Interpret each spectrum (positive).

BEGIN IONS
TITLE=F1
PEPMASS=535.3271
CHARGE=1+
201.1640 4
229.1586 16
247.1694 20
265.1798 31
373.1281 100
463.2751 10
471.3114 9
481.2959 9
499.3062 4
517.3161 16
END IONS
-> Best ion formula, uncertain: C30H47O8+. Some main peaks are unassigned, so the spectrum may be mixed. It comes off at 4.6 min.

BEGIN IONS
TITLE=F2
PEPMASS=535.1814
229.1586 6 C16H21O+
247.1695 7 C16H23O2+
265.1800 17 C16H25O3+
295.0956 4
373.1281 100 C20H21O7+ loss of C6H10O5
463.2765 7
471.3087 6
481.2929 6
517.3168 17
535.1760 45 precursor
END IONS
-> Best ion formula, uncertain: C26H31O12+. It comes off at 4.7 min.
Candidates for C26H30O12 [M+H]+, with the chance of each: COc1cc(-c2coc3c(OC)c(OC4OC(CO)C(O)C(O)C4O)c(OC)cc3c2=O)cc(OC)c1C: 0.15; something else: 0.85

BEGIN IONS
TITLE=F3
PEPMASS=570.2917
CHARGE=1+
137.0598 11 C8H9O2+
167.0704 9 C9H11O3+
177.0910 100 C11H13O2+
181.0860 15 C10H13O3+
191.0704 7 C11H11O3+
193.0860 75 C11H13O3+
207.1019 10 C12H15O3+
221.1173 27 C13H17O3+
343.1543 10
361.1650 28 C20H25O6+
END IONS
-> Ion C28H44NO11+, likely [M+NH4]+ of C28H40O11; structure open. A better scan would help confirm this. It comes off at 4.7 min.

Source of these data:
Species: Amelanchier arborea
MS platform: Orbitrap Fusion
Material: stem
Setting: botanical garden, adult live plants
Study: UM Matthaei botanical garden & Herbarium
Keywords: Plant peptides
